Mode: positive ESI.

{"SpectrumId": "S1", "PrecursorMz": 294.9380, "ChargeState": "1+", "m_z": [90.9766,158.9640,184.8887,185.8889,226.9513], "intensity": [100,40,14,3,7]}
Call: Reads as inorganic or metal-containing ion. tR 8.6 min.

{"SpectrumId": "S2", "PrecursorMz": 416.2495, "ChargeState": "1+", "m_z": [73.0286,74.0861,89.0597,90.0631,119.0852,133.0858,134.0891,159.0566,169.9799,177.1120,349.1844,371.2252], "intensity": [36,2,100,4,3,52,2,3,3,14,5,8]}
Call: C17H38NO10+; most likely C17H34O10 as [M+NH4]+. No structure assigned. Likely class: Carboxylic acids and derivatives. tR 8.7 min.
Fragment ions: 349.1844 = C16H29O8+ (loss of CH9NO2) | 177.1120 = C8H17O4+ | 133.0858 = C6H13O3+ | 89.0597 = C4H9O2+ | 73.0286 = C3H5O2+
Possible structures for C17H34O10 [M+NH4]+ (probability): 0.21 O=COCCOCCOCCOCCOCCOCCOCCOCCO (in silico) | 0.79 something else

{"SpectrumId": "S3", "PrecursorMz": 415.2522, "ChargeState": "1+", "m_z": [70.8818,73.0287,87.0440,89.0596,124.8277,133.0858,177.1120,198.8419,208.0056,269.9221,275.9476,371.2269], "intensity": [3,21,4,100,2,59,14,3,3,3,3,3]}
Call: [M+H]+ of C18H38O10, probably Nonaethylene glycol, OCCOCCOCCOCCOCCOCCOCCOCCOCCO. Likely class: Organooxygen compounds. This scan alone may not settle the call. tR 8.7 min.
Fragment ions: 177.1120 = C8H17O4+ (*CCOCCOCCOCCO) | 133.0858 = C6H13O3+ (*CCOCCOCCO) | 89.0596 = C4H9O2+ (*CCOCCO) | 73.0287 = C3H5O2+
Possible structures for C18H38O10 [M+H]+ (probability): 0.79 Nonaethylene glycol, OCCOCCOCCOCCOCCOCCOCCOCCOCCO | 0.21 something else

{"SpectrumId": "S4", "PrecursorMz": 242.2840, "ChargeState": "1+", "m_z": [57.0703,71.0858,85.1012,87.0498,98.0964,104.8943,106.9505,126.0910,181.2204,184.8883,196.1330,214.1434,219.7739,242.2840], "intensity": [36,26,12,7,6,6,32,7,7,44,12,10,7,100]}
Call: Ion formula C16H36N+; adduct and structure open. tR 8.7 min.

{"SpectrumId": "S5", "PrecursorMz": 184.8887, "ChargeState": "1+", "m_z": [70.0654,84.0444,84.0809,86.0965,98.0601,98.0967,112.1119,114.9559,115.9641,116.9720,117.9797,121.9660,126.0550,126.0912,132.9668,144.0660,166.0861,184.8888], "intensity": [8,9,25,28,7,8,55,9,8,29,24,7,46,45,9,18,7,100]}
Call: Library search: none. No confident formula. tR 8.8 min.

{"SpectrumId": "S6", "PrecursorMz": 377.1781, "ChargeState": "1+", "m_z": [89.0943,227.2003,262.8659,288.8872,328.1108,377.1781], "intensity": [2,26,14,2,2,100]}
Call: Ion formula probably C15H30NaO9+. Another ion of the same compound would help confirm this. tR 8.8 min.

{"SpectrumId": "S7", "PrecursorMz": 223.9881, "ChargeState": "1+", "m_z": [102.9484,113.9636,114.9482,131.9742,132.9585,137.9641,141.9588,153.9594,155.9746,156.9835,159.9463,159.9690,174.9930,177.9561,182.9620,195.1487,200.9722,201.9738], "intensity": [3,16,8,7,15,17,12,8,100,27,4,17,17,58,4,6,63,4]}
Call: Reads as inorganic or metal-containing ion. tR 8.8 min.

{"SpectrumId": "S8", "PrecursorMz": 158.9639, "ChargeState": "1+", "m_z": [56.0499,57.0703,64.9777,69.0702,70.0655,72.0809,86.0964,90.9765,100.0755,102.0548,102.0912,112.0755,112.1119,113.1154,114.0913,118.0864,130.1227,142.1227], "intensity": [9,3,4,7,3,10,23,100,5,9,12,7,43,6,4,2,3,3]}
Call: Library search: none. No confident formula. tR 8.8 min.

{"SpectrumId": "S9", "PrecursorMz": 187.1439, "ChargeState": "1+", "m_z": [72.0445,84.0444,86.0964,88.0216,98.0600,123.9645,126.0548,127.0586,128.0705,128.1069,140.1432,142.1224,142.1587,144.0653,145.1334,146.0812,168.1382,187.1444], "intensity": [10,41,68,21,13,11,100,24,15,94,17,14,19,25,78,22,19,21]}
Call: C9H19N2O2+; most likely C9H18N2O2 as [M+H]+. No structure assigned. tR 8.8 min.
Fragment ions: 187.1444 = C9H19N2O2+ (precursor) | 145.1334 = C7H17N2O+ (loss of C2H2O) | 142.1224 = C8H16NO+ (loss of CH3NO) | 128.1069 = C7H14NO+ (loss of C2H5NO) | 128.0705 = C6H10NO2+ (loss of C3H9N) | 98.0600 = C5H8NO+ (loss of C4H11NO) | 86.0964 = C5H12N+ | 84.0444 = C4H6NO+ | 72.0445 = C3H6NO+
Possible structures for C9H18N2O2 [M+H]+ (probability): 0.23 N-(5-acetamidopentyl)acetamide, CC(=O)NCCCCCNC(C)=O | 0.77 something else

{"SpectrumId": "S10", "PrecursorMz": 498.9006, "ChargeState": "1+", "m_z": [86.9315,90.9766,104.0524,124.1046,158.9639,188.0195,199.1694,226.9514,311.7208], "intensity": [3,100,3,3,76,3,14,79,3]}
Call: Probably not a sample metabolite as such: salt cluster ion, C7H3O10F6Na6+. tR 8.8 min.

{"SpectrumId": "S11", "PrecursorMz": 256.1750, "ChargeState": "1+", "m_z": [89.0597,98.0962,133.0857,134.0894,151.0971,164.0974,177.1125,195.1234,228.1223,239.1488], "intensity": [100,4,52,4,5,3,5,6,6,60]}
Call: Likely pentaethylene glycol, OCCOCCOCCOCCOCCO or a close isomer (C10H22O6, [M+NH4]+). Likely class: Organooxygen compounds. tR 8.8 min.
Fragment ions: 239.1488 = C10H23O6+ (loss of NH3) | 195.1234 = C8H19O5+ (loss of C2H7NO) | 177.1125 = C8H17O4+ (loss of C2H9NO2) | 151.0971 = C6H15O4+ | 133.0857 = C6H13O3+ | 89.0597 = C4H9O2+
Possible structures for C10H22O6 [M+NH4]+ (probability): 0.46 pentaethylene glycol, OCCOCCOCCOCCOCCO | 0.54 something else

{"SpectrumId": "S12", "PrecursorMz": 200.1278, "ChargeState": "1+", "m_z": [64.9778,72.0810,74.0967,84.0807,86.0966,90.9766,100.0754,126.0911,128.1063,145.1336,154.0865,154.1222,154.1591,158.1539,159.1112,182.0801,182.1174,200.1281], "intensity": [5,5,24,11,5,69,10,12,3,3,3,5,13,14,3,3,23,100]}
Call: Ion formula probably C10H18NO3+. tR 8.9 min.

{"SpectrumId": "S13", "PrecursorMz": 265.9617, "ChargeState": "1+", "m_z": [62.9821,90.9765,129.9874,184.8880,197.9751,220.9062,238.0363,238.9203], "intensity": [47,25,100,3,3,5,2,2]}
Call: Reads as inorganic or metal-containing ion. tR 8.9 min.

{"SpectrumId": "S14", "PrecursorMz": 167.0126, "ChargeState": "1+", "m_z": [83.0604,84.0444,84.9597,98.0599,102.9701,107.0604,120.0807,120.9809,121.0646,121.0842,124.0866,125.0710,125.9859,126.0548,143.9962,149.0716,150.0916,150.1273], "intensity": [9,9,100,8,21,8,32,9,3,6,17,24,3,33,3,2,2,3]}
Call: Probably not a sample metabolite as such: calcium adduct ion, CaC5H7N2O2+. This scan alone may not settle the call. tR 8.9 min.

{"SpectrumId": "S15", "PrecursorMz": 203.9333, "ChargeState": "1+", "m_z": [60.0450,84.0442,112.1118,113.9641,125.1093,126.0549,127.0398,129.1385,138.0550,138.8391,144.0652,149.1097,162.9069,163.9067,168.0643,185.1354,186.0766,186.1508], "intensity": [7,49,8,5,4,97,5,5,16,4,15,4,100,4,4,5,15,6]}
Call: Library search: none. No confident formula. tR 8.9 min.

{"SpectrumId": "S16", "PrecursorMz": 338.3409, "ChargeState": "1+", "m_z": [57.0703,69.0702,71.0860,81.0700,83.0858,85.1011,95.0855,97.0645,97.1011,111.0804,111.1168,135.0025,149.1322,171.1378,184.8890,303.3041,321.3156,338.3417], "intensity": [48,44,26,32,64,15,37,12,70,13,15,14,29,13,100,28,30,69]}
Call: Ion formula C22H44NO+; adduct and structure open. tR 8.9 min.
Fragment ions: 338.3417 = C22H44NO+ (precursor) | 321.3156 = C22H41O+ (loss of NH3) | 303.3041 = C22H39+ (loss of H2O + NH3) | 149.1322 = C11H17+ | 111.1168 = C8H15+ | 111.0804 = C7H11O+ | 97.1011 = C7H13+ | 97.0645 = C6H9O+ | 95.0855 = C7H11+ | 85.1011 = C6H13+ | 83.0858 = C6H11+ | 81.0700 = C6H9+ | 71.0860 = C5H11+ | 69.0702 = C5H9+ | 57.0703 = C4H9+

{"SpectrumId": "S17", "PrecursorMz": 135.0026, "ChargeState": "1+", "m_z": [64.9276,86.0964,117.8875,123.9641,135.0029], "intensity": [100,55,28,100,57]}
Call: Reads as inorganic or metal-containing ion. tR 8.9 min.

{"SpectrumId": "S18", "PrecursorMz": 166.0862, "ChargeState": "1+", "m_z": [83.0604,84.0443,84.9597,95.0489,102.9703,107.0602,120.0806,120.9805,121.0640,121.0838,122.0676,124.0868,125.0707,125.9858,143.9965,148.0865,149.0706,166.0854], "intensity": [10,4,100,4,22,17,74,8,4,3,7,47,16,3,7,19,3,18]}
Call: Tentatively Phenylalanine, NC(Cc1ccccc1)C(=O)O (C9H11NO2, [M+H]+). tR 9.0 min.

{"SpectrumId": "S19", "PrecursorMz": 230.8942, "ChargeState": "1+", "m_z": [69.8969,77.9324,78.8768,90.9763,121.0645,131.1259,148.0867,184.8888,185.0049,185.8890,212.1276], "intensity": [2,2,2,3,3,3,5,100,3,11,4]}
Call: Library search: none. No confident formula. Losses from the precursor: CH2O2 to 184.8888. tR 9.0 min.

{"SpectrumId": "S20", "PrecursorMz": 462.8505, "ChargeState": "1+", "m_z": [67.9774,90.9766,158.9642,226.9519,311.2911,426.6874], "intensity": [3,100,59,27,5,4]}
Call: Probably not a sample metabolite as such: salt cluster ion, C4H8O10Cl2Na6K+. tR 9.0 min.

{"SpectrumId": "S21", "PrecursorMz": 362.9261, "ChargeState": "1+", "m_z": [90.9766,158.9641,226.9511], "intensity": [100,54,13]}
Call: Probably not a sample metabolite as such: salt cluster ion, C5H5O10Na6+. tR 9.0 min.

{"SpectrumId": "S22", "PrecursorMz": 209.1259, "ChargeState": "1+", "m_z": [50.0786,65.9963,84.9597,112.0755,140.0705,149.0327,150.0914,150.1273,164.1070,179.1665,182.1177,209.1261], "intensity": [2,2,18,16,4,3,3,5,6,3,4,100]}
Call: Ion formula C9H18N2NaO2+; adduct and structure open. Another ion of the same compound would help confirm this. tR 9.1 min.

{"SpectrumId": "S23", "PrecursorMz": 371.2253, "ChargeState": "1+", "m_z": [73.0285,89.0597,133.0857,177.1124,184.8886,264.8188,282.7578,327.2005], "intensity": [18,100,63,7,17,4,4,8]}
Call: [M+H]+ of C16H34O9, probably Octaethylene glycol, OCCOCCOCCOCCOCCOCCOCCOCCO. tR 9.1 min.
Fragment ions: 327.2005 = C14H31O8+ (loss of C2H4O) | 177.1124 = C8H17O4+ (*CCOCCOCCOCCO) | 133.0857 = C6H13O3+ (*CCOCCOCCO) | 89.0597 = C4H9O2+ (*CCOCCO) | 73.0285 = C3H5O2+
Possible structures for C16H34O9 [M+H]+ (probability): 0.89 Octaethylene glycol, OCCOCCOCCOCCOCCOCCOCCOCCO | 0.11 something else

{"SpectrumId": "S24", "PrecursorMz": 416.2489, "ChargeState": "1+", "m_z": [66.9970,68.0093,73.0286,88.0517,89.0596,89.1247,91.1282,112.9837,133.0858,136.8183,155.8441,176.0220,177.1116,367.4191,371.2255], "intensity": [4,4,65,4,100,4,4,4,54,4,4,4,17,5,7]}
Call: C17H38NO10+; most likely C17H34O10 as [M+NH4]+. No structure assigned. tR 9.2 min.
Fragment ions: 371.2255 = C16H35O9+ (loss of CH3NO) | 177.1116 = C8H17O4+ | 133.0858 = C6H13O3+ | 89.0596 = C4H9O2+ | 73.0286 = C3H5O2+
Possible structures for C17H34O10 [M+NH4]+ (probability): 0.21 O=COCCOCCOCCOCCOCCOCCOCCOCCO (in silico) | 0.79 something else

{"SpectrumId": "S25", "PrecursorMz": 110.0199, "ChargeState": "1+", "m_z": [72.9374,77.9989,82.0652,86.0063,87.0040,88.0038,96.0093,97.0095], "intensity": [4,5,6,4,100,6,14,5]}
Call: Probably not a sample metabolite as such: magnesium adduct ion, MgC2H4N3O+. tR 9.2 min.

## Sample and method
Acquired on: Q Exactive
Study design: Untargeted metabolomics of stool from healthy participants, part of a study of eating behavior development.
Method: C18 RP-UHPLC, Q Exactive, positive mode
Run type: blank
Title: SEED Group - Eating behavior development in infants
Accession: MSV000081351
